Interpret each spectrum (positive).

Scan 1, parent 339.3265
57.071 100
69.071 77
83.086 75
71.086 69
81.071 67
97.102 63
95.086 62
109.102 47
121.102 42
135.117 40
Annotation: Small ions: 109.102 C8H13+, 97.102 C7H13+, 95.086 C7H11+, 83.086 C6H11+, 81.071 C6H9+. tR 7.6 min.

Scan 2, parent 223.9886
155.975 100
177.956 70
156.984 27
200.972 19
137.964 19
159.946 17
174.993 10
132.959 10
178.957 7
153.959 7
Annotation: Reads as inorganic or metal-containing ion. tR 7.4 min.

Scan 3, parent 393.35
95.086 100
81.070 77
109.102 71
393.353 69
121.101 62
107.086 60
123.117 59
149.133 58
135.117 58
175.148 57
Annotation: Small ions: 149.133 C11H17+, 109.102 C8H13+, 107.086 C8H11+, 95.086 C7H11+, 81.070 C6H9+. tR 7.6 min.

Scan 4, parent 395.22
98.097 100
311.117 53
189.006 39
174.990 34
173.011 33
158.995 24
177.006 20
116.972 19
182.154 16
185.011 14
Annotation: Small ions: 98.097 C6H12N+. tR 7.7 min.

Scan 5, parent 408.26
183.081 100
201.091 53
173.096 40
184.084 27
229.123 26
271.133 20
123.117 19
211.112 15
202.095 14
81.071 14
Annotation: Small ions: 81.071 C6H9+. tR 7.4 min.

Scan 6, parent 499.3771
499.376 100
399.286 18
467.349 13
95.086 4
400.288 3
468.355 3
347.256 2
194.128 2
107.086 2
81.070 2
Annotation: Small ions: 107.086 C8H11+, 95.086 C7H11+, 81.070 C6H9+. tR 7.4 min.

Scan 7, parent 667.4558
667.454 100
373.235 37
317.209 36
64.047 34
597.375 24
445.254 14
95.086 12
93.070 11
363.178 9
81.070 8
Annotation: Small ions: 95.086 C7H11+, 93.070 C7H9+, 81.070 C6H9+. tR 7.5 min.

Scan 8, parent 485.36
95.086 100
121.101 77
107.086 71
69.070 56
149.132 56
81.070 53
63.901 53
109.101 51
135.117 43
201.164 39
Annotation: Small ions: 149.132 C11H17+, 109.101 C8H13+, 107.086 C8H11+, 95.086 C7H11+, 81.070 C6H9+, 69.070 C5H9+. tR 7.7 min.

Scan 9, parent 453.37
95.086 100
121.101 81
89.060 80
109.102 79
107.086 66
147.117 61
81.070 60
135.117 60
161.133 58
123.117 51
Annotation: Small ions: 161.133 C12H17+, 109.102 C8H13+, 107.086 C8H11+, 95.086 C7H11+, 89.060 C4H9O2+, 81.070 C6H9+. Commonly read as 89.060 (polyethylene glycol unit), though other structures fit. tR 7.4 min.

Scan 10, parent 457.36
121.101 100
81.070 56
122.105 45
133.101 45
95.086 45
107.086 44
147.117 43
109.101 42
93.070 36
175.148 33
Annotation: Small ions: 109.101 C8H13+, 107.086 C8H11+, 95.086 C7H11+, 93.070 C7H9+, 81.070 C6H9+. tR 7.6 min.

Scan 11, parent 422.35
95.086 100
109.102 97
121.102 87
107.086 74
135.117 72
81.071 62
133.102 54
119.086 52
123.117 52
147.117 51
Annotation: Small ions: 119.086 C9H11+, 109.102 C8H13+, 107.086 C8H11+, 95.086 C7H11+, 81.071 C6H9+. tR 7.8 min.

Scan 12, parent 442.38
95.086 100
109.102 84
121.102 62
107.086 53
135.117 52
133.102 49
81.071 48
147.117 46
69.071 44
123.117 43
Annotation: Small ions: 109.102 C8H13+, 107.086 C8H11+, 95.086 C7H11+, 81.071 C6H9+. tR 7.6 min.

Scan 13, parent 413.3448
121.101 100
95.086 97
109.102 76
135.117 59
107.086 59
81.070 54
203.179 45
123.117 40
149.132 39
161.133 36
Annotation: Small ions: 161.133 C12H17+, 149.132 C11H17+, 109.102 C8H13+, 107.086 C8H11+, 95.086 C7H11+, 81.070 C6H9+. tR 7.4 min.

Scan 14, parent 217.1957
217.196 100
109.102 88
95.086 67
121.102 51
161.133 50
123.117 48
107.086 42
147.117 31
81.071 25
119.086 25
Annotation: Possibly a dimer of the ion at 109.102. Small ions: 161.133 C12H17+, 119.086 C9H11+, 109.102 C8H13+, 107.086 C8H11+, 95.086 C7H11+, 81.071 C6H9+. tR 7.8 min.

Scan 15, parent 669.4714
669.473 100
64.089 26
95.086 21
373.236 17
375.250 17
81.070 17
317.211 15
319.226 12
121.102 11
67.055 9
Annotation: Small ions: 95.086 C7H11+, 81.070 C6H9+. tR 7.7 min.

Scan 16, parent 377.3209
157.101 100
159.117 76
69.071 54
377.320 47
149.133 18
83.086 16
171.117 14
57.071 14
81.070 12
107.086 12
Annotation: Small ions: 171.117 C13H15+, 157.101 C12H13+, 149.133 C11H17+, 107.086 C8H11+, 83.086 C6H11+, 81.070 C6H9+, 69.071 C5H9+. tR 7.4 min.

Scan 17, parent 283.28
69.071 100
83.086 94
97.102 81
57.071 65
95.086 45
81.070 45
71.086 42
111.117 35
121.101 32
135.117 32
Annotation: Small ions: 83.086 C6H11+, 81.070 C6H9+, 71.086 C5H11+, 69.071 C5H9+. tR 7.7 min.

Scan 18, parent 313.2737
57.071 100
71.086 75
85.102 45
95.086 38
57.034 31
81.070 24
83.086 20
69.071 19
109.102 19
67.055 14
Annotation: Small ions: 109.102 C8H13+, 95.086 C7H11+, 85.102 C6H13+, 83.086 C6H11+, 81.070 C6H9+, 71.086 C5H11+, 69.071 C5H9+, 67.055 C5H7+. tR 7.4 min.

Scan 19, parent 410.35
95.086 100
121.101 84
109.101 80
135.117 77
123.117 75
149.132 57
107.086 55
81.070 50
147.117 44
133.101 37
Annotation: The ion is C29H45O+. What was isolated is the M+1 isotope of that ion. tR 7.7 min.

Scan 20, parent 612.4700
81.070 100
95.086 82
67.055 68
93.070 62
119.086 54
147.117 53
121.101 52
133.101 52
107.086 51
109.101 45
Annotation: The ion is C39H63O5+. What was isolated is the M+1 isotope of that ion. tR 7.5 min.

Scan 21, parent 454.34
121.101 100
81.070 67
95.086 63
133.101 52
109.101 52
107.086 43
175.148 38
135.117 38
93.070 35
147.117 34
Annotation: Best ion formula, uncertain: C30H45O3+. What was isolated is the M+1 isotope of that ion. tR 7.6 min.

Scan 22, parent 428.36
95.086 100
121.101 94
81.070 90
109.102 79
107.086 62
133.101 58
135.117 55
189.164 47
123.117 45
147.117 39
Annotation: Best ion formula, uncertain: C29H47O2+. What was isolated is the M+1 isotope of that ion. tR 7.5 min.

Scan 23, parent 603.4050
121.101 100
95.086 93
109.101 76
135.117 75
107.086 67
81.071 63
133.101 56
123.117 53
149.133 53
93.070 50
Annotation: Small ions: 149.133 C11H17+, 109.101 C8H13+, 107.086 C8H11+, 95.086 C7H11+, 93.070 C7H9+, 81.071 C6H9+. tR 7.7 min.

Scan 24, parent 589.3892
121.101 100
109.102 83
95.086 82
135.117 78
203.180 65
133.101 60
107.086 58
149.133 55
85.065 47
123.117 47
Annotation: Small ions: 149.133 C11H17+, 109.102 C8H13+, 107.086 C8H11+, 95.086 C7H11+, 85.065 C5H9O+. tR 7.5 min.

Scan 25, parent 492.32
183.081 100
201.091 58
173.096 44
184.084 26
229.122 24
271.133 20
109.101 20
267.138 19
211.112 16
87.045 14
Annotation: Small ions: 109.101 C8H13+, 87.045 C4H7O2+. tR 7.4 min.

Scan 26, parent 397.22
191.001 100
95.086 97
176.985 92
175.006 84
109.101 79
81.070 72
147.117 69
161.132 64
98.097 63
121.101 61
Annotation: Small ions: 161.132 C12H17+, 109.101 C8H13+, 98.097 C6H12N+, 95.086 C7H11+, 81.070 C6H9+. tR 7.7 min.

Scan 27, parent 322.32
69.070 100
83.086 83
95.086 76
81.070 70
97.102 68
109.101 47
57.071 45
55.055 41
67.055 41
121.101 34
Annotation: Small ions: 109.101 C8H13+, 97.102 C7H13+, 95.086 C7H11+, 83.086 C6H11+, 81.070 C6H9+, 69.070 C5H9+, 67.055 C5H7+, 57.071 C4H9+, 55.055 C4H7+. tR 7.6 min.

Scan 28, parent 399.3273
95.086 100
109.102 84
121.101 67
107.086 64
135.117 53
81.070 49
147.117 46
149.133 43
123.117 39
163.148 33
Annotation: Small ions: 163.148 C12H19+, 149.133 C11H17+, 109.102 C8H13+, 107.086 C8H11+, 95.086 C7H11+, 81.070 C6H9+. tR 7.7 min.

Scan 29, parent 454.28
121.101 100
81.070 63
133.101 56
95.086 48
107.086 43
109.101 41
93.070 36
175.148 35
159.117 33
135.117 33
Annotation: Small ions: 109.101 C8H13+, 107.086 C8H11+, 95.086 C7H11+, 93.070 C7H9+, 81.070 C6H9+. tR 7.6 min.

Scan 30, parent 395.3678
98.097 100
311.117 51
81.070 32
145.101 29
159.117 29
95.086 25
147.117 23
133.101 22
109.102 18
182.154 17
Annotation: Small ions: 109.102 C8H13+, 98.097 C6H12N+, 95.086 C7H11+, 81.070 C6H9+. tR 7.7 min.

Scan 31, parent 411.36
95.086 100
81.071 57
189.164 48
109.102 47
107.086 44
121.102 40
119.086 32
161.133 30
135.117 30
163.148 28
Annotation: Small ions: 163.148 C12H19+, 161.133 C12H17+, 119.086 C9H11+, 109.102 C8H13+, 107.086 C8H11+, 95.086 C7H11+, 81.071 C6H9+. tR 7.6 min.

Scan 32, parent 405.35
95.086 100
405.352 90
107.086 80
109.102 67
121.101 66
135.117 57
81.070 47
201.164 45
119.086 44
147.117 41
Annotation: Small ions: 119.086 C9H11+, 109.102 C8H13+, 107.086 C8H11+, 95.086 C7H11+, 81.070 C6H9+. tR 7.6 min.

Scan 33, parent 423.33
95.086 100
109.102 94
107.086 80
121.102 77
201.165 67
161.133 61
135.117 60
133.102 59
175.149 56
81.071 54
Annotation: Small ions: 161.133 C12H17+, 109.102 C8H13+, 107.086 C8H11+. tR 7.6 min.

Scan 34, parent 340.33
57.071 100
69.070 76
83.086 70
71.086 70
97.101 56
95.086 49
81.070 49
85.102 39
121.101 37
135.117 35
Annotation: Small ions: 97.101 C7H13+, 95.086 C7H11+, 85.102 C6H13+, 83.086 C6H11+, 81.070 C6H9+, 71.086 C5H11+, 69.070 C5H9+, 57.071 C4H9+. tR 7.6 min.

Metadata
Organism: Euphorbiaceae
MS platform: Q-Exactive Plus
Preparation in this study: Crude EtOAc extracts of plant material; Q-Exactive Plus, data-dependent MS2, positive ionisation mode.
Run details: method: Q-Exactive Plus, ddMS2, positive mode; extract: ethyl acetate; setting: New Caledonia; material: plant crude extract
Data set: New Caledonian Euphorbiaceae part1
Keywords: euphorbiaceae, new-caledonia
